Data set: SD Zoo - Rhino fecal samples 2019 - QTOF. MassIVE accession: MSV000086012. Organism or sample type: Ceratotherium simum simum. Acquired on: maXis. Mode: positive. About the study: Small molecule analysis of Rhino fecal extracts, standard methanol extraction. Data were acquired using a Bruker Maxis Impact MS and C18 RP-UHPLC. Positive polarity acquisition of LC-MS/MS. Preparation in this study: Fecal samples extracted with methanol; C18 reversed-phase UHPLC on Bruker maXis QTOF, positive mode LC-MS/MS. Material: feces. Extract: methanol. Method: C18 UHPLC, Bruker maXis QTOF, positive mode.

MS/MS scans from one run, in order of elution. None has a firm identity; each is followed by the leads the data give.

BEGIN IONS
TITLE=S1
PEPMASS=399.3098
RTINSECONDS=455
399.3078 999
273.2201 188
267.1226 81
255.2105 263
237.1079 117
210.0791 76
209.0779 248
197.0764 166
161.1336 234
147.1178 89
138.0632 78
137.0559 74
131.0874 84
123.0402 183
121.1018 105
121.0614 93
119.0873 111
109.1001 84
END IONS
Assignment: Low-mass fragments fit 121.1018 C9H13+. No confident formula. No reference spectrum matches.

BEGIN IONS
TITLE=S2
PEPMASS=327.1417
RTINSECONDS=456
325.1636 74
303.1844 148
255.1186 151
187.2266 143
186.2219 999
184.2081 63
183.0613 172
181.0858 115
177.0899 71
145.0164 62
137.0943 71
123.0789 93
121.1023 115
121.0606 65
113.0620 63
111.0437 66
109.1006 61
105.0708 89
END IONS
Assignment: Low-mass fragments fit 109.1006 C8H13+. No confident formula. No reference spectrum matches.

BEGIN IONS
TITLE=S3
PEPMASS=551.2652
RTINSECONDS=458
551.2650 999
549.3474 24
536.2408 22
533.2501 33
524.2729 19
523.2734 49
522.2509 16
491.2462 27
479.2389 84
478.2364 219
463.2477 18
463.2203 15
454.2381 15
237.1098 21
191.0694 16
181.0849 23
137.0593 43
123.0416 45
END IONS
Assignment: Best ion formula, uncertain: C33H35N4O4+.
Assigned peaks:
  191.0694 = C11H11O3+
  454.2381 = C30H32NO3+ loss of C3H3N3O
  463.2477 = C30H31N4O+ loss of C3H4O3
  478.2364 = C32H32NO3+ loss of CH3N3O
  551.2650 = C33H35N4O4+ precursor

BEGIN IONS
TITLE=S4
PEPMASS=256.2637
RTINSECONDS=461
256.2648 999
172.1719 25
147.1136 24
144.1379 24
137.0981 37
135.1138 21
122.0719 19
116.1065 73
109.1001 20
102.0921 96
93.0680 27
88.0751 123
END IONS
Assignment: Likely formula C16H33NO ([M+H]+, ion C16H34NO+). A better scan would help confirm this.
Assigned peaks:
  88.0751 = C4H10NO+ loss of C12H24
  102.0921 = C5H12NO+ loss of C11H22
  116.1065 = C6H14NO+ loss of C10H20
  144.1379 = C8H18NO+ loss of C8H16
  256.2648 = C16H34NO+ precursor

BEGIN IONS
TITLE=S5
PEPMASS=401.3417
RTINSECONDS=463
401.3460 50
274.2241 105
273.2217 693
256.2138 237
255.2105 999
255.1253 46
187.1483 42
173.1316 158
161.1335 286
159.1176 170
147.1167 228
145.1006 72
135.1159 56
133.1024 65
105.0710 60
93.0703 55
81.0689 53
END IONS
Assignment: Candidate ion formulas, none certain: C27H45O2+ (score 0.85, explains 48%). Under C27H45O2+: fragments: 273.2217 C19H29O+, 255.2105 C19H27+, 187.1483 C14H19+, 173.1316 C13H17+, 159.1176 C12H15+, 147.1167 C11H15+, 145.1006 C11H13+, 135.1159 C10H15+, 93.0703 C7H9+, 81.0689 C6H9+. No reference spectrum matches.

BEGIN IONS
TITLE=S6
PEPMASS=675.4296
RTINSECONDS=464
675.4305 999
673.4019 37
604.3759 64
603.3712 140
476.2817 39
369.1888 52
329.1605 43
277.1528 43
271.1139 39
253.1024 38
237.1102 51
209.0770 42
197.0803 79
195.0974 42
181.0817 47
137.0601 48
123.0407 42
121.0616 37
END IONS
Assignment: Likely formula C34H60N4O8 ([M+Na]+, ion C34H60N4NaO8+). A better scan would help confirm this.
Assigned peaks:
  253.1024 = C8H17N2O7+
  277.1528 = C13H22N2NaO3+
  603.3712 = C30H52N4NaO7+ loss of C4H8O
  675.4305 = C34H60N4NaO8+ precursor
Candidates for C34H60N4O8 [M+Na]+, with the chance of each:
  CC(C)CC1NC(=O)C(C(C)C)NC(=O)C(C(C)C)OC(=O)C(CC(C)C)N(C)C(=O)C(C(C)C)NC(=O)C(CC(C)C)OC1=O 0.05
  Sporidesmolide II, CCC(C)C1N=C(O)C(C(C)C)OC(=O)C(CC(C)C)N(C)C(=O)C(C(C)C)N=C(O)C(C(C)C)OC(=O)C(CC(C)C)N=C1O 0.04
  CC(C)CC1C(=O)OC(C(C)C)C(=O)NC(C(C)C)C(=O)N(C)C(CC(C)C)C(=O)OC(C(C)C)C(=O)NC(C(C)C)C(=O)N1C (in silico) 0.03
  none of these 0.88

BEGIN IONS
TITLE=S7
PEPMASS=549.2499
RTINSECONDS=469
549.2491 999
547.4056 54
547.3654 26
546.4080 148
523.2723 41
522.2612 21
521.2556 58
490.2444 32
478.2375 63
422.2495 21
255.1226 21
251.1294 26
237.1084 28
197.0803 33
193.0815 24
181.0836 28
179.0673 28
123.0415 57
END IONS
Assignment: Losses from the precursor: CO to 521.2556. No confident formula. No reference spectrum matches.

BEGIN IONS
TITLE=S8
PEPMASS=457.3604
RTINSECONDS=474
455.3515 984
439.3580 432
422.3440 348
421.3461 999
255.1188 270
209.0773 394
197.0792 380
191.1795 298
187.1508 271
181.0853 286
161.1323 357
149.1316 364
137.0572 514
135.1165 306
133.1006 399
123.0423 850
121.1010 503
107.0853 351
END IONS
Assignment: Low-mass fragments fit 161.1323 C12H17+, 135.1165 C10H15+, 133.1006 C10H13+, 121.1010 C9H13+, 107.0853 C8H11+. No confident formula. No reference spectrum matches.

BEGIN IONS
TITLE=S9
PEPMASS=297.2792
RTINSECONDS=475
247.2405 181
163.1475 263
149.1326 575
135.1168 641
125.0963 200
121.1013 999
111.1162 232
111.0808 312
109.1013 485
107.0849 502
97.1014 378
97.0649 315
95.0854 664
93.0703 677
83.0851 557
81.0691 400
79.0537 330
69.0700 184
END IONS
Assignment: Likely formula C19H36O2 ([M+H]+, ion C19H37O2+).
Assigned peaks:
  69.0700 = C5H9+
  79.0537 = C6H7+
  81.0691 = C6H9+
  83.0851 = C6H11+
  93.0703 = C7H9+
  95.0854 = C7H11+
  97.0649 = C6H9O+
  97.1014 = C7H13+
  107.0849 = C8H11+ loss of C11H26O2
  109.1013 = C8H13+ loss of C11H24O2
  111.0808 = C7H11O+ loss of C12H26O
  111.1162 = C8H15+ loss of C11H22O2
  121.1013 = C9H13+ loss of C10H24O2
  125.0963 = C8H13O+ loss of C11H24O
  135.1168 = C10H15+ loss of C9H22O2
  149.1326 = C11H17+ loss of C8H20O2
  163.1475 = C12H19+ loss of C7H18O2

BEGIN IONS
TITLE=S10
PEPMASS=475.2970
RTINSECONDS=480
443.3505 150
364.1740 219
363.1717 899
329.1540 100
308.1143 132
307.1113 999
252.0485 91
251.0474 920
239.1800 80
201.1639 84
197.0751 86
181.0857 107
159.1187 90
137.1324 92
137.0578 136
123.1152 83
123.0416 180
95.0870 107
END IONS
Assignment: Likely formula C28H43O4P ([M+H]+, ion C28H44O4P+).

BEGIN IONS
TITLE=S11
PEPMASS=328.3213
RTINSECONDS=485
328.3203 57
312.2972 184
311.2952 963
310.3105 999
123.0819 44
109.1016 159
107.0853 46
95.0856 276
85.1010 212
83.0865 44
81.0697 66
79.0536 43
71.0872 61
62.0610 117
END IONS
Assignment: Likely NAE 18:0, CCCCCCCCCCCCCCCCCC(=O)NCCO or a close isomer (C20H41NO2, [M+H]+).
Assigned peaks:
  62.0610 = C2H8NO+
  79.0536 = C6H7+
  81.0697 = C6H9+
  83.0865 = C6H11+
  85.1010 = C6H13+
  95.0856 = C7H11+
  107.0853 = C8H11+
  109.1016 = C8H13+
  310.3105 = C20H40NO+ loss of H2O
  311.2952 = C20H39O2+ loss of NH3
  328.3203 = C20H42NO2+ precursor
Candidates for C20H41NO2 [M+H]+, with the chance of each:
  NAE 18:0, CCCCCCCCCCCCCCCCCC(=O)NCCO 0.79
  none of these 0.21

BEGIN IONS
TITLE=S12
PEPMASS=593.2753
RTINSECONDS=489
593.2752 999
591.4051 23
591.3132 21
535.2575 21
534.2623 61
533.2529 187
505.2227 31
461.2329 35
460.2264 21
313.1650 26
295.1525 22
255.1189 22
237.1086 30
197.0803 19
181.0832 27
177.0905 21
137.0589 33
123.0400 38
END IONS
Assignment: Best ion formula, uncertain: C32H42NaO9+. A better scan would help confirm this.
Assigned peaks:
  313.1650 = C16H25O6+
  461.2329 = C29H33O5+ loss of C3H9NaO4
  505.2227 = C30H33O7+ loss of C2H9NaO2
  534.2623 = C32H38O7+•
  593.2752 = C32H42NaO9+ precursor

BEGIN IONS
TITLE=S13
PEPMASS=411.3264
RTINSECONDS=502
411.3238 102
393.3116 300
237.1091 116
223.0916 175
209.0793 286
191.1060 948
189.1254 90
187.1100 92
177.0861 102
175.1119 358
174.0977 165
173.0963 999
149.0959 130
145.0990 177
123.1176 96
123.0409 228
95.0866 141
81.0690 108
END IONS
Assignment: The ion is C28H43O2+. A better scan would help confirm this.
Assigned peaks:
  81.0690 = C6H9+
  123.1176 = C9H15+
  149.0959 = C10H13O+
  173.0963 = C12H13O+
  175.1119 = C12H15O+
  191.1060 = C12H15O2+
  411.3238 = C28H43O2+ precursor
Candidates, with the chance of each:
  Ergosterol peroxide, CC(C)C(C)C=CC(C)C1CCC2C1(C)CCC1C23C=CC2(CC(O)CCC12C)OO3 as [M+H-H2O]+ 0.30
  cyathisterone, CC(C)C(C)C=CC(C)C1CCC2C3=CC(=O)C4CC(=O)CCC4(C)C3CCC21C as [M+H]+ 0.04
  (6alpha,22E)-6-Hydroxy-4,7,22-ergostatrien-3-one, CC(C)C(C)C=CC(C)C1CCC2C3=CC(O)C4=CC(=O)CCC4(C)C3CCC21C as [M+H]+ 0.04
  none of these 0.62

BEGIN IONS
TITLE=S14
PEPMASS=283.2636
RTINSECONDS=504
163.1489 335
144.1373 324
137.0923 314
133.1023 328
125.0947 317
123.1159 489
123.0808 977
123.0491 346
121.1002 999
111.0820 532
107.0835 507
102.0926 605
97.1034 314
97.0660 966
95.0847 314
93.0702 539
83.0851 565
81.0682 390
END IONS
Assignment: The ion is C18H35O2+. A better scan would help confirm this.

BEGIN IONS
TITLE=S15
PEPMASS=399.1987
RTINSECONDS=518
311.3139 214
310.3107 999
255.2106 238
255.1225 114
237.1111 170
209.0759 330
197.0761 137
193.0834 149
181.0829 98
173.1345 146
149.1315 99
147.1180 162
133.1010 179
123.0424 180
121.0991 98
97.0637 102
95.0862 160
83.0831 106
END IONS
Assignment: Low-mass fragments fit 133.1010 C10H13+. No confident formula. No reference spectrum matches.

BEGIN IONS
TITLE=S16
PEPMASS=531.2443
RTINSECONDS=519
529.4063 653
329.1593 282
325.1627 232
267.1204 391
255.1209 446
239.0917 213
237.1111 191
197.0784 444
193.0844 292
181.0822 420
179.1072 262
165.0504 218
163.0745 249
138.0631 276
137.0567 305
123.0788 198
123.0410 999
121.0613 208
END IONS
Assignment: Best ion formula, uncertain: C25H39O12+. A better scan would help confirm this. Much of the strong signal is not assigned to this ion.

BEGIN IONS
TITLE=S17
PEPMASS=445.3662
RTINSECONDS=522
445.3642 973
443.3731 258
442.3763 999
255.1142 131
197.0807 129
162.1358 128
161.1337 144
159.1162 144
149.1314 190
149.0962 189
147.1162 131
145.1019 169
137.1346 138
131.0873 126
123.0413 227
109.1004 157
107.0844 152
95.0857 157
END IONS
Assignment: Low-mass fragments fit 159.1162 C12H15+, 149.0962 C10H13O+, 147.1162 C11H15+, 109.1004 C8H13+, 95.0857 C7H11+. No confident formula. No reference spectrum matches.

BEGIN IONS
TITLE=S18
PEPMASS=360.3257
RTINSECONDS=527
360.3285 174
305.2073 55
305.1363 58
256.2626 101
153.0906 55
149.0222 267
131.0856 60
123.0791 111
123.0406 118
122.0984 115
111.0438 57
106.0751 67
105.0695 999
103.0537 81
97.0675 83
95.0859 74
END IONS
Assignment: The ion is C24H42NO+. A better scan would help confirm this.
Assigned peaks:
  95.0859 = C7H11+
  103.0537 = C8H7+
  105.0695 = C8H9+
  131.0856 = C10H11+
  256.2626 = C16H34NO+ loss of C8H8
  360.3285 = C24H42NO+ precursor

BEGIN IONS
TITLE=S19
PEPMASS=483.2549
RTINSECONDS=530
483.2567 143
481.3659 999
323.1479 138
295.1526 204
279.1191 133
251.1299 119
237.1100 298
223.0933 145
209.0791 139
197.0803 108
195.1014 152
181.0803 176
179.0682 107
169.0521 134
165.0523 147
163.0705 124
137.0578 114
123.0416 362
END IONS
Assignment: No confident formula. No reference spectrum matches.

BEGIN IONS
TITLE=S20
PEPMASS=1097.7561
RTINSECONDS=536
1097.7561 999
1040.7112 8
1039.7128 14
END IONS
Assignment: Tentatively CCC(C)CC(C)CC(C)CC1NC(=O)C(C(C)C)N(C)C(=O)C(C(C)CC)OC(=O)C(C(C)(C)O)N(C)C(=O)C(CC(C)C)NC(=O)C(C(C)C)N(C)C(=O)C(C(C)CC)NC(=O)C2CCCN2C(=O)CN(C)C1=O or a related isomer (C57H102N8O11, [M+Na]+). Likely class: Peptidomimetics. This ion alone may not settle the call.
Assigned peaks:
  1040.7112 = C55H97N6NaO11+•
  1097.7561 = C57H102N8NaO11+ precursor

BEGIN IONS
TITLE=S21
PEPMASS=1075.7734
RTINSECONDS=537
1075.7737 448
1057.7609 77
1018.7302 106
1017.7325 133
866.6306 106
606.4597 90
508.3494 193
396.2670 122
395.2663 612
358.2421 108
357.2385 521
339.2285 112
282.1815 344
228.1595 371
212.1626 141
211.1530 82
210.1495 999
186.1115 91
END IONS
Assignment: Likely CCC(C)CC(C)CC(C)CC1NC(=O)C(C(C)C)N(C)C(=O)C(C(C)CC)OC(=O)C(C(C)(C)O)N(C)C(=O)C(CC(C)C)NC(=O)C(C(C)C)N(C)C(=O)C(C(C)CC)NC(=O)C2CCCN2C(=O)CN(C)C1=O or a close isomer (C57H102N8O11, [M+H]+). Likely class: Peptidomimetics.
Assigned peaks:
  186.1115 = C9H16NO3+
  210.1495 = C12H20NO2+
  212.1626 = C8H18N7+
  228.1595 = C12H22NO3+
  282.1815 = C14H24N3O3+
  1017.7325 = C54H97N8O10+ loss of C3H6O
  1018.7302 = C55H98N6O11+•
  1057.7609 = C57H101N8O10+ loss of H2O
  1075.7737 = C57H103N8O11+ precursor
Candidates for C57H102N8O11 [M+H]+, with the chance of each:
  CCC(C)CC(C)CC(C)CC1NC(=O)C(C(C)C)N(C)C(=O)C(C(C)CC)OC(=O)C(C(C)(C)O)N(C)C(=O)C(CC(C)C)NC(=O)C(C(C)C)N(C)C(=O)C(C(C)CC)NC(=O)C2CCCN2C(=O)CN(C)C1=O 0.74
  none of these 0.26

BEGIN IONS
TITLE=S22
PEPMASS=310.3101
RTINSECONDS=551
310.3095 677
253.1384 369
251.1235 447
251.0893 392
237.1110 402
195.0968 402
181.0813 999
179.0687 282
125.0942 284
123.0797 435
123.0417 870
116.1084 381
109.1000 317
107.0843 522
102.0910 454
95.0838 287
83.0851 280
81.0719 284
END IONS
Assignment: Best ion formula, uncertain: C20H40NO+. A better scan would help confirm this. Much of the strong signal is not assigned to this ion.

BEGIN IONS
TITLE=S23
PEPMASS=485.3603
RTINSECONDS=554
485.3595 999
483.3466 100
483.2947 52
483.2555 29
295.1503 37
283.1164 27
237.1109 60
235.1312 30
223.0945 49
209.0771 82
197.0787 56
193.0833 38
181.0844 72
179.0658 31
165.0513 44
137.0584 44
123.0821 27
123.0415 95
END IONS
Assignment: The ion is C29H50NaO4+. This ion alone may not settle the call.

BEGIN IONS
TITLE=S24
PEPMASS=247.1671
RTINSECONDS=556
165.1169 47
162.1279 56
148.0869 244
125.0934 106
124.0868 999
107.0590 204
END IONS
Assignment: Best ion formula, uncertain: C12H19N6+.
Assigned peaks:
  124.0868 = C6H10N3+ loss of C6H9N3
  148.0869 = C8H10N3+ loss of C4H9N3

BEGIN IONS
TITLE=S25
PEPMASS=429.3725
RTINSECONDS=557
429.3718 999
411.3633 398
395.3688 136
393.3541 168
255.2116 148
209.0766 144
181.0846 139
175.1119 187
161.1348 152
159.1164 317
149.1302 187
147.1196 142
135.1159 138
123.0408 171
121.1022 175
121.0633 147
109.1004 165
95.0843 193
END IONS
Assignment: The ion is C29H49O2+.
